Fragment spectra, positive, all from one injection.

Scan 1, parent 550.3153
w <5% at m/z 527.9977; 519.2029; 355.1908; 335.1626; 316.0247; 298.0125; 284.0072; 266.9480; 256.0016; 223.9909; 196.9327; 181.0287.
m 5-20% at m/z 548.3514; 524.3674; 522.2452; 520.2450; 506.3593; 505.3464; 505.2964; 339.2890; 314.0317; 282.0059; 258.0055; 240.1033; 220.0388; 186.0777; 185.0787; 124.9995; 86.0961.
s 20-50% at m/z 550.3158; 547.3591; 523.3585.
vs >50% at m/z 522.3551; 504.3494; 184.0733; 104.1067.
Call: Best ion formula, uncertain: C26H49NO9P+. Elutes at 8.0 min.

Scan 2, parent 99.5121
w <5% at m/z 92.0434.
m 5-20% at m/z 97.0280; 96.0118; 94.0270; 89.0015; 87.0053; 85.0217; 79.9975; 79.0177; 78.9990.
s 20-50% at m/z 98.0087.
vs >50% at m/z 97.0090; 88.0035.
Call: Not annotated. Elutes at 8.1 min.

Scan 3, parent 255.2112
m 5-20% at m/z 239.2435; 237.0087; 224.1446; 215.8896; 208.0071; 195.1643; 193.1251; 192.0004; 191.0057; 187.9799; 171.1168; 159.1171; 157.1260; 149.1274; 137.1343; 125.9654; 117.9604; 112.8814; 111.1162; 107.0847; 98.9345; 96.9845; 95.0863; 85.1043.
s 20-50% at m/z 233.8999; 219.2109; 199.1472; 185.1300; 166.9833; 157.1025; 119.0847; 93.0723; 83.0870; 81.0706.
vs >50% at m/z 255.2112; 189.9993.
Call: By mass alone: 171.1168 C13H15+, 159.1171 C12H15+. Elutes at 9.8 min.

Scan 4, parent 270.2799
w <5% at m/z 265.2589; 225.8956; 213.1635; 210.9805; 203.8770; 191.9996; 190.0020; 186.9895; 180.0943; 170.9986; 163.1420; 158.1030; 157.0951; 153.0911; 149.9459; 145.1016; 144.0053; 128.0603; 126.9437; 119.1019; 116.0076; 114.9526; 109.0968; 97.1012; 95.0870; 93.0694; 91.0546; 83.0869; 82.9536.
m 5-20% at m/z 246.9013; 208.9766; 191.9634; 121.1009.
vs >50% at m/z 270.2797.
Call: By mass alone: 97.1012 C7H13+. Elutes at 10.0 min.

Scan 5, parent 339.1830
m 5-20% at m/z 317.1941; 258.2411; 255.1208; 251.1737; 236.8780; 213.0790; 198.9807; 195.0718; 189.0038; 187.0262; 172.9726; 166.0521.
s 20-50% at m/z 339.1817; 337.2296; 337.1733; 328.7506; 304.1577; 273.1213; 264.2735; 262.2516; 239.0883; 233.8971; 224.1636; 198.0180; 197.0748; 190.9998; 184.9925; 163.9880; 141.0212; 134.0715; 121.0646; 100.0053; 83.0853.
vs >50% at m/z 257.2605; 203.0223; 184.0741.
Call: By mass alone: 134.0715 C7H8N3+, 121.0646 C8H9O+, 83.0853 C6H11+. Elutes at 10.7 min.

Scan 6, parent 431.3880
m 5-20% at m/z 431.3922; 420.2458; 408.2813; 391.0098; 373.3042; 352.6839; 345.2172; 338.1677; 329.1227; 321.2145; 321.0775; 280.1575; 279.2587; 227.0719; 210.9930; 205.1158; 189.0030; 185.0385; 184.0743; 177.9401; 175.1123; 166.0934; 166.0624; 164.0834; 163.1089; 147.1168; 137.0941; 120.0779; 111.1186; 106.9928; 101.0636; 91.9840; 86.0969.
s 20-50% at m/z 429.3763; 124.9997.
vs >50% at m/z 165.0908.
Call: By mass alone: 147.1168 C11H15+, 86.0969 C5H12N+. Elutes at 11.6 min.

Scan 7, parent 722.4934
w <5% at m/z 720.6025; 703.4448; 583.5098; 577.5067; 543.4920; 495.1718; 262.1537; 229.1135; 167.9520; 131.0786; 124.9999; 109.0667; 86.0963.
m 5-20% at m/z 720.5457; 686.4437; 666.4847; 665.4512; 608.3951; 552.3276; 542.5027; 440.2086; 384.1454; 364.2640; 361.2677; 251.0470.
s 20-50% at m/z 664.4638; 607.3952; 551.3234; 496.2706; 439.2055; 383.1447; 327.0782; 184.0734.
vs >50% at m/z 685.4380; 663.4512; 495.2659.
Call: Best ion formula, uncertain: C44H69NO5P+. Elutes at 14.0 min.

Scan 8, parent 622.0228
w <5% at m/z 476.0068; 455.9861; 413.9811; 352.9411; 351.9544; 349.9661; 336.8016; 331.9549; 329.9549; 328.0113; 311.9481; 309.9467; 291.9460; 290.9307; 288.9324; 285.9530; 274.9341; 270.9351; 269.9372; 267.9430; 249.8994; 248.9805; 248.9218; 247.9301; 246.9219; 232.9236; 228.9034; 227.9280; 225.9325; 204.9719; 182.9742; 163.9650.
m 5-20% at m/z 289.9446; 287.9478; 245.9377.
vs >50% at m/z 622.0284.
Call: Reads as inorganic or metal-containing ion. Estimated probability 0.65. Elutes at 15.0 min.

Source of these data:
Organism: Homo sapiens
Mass spectrometer: maXis 4G
Preparation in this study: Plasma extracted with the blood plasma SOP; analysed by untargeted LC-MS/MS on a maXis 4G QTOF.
Material: blood plasma
Clinical group: healthy
Data set: Nobel twin study blood plasma
Keywords: blood, serum, twins, NAFLD, Cirrhosis
Repository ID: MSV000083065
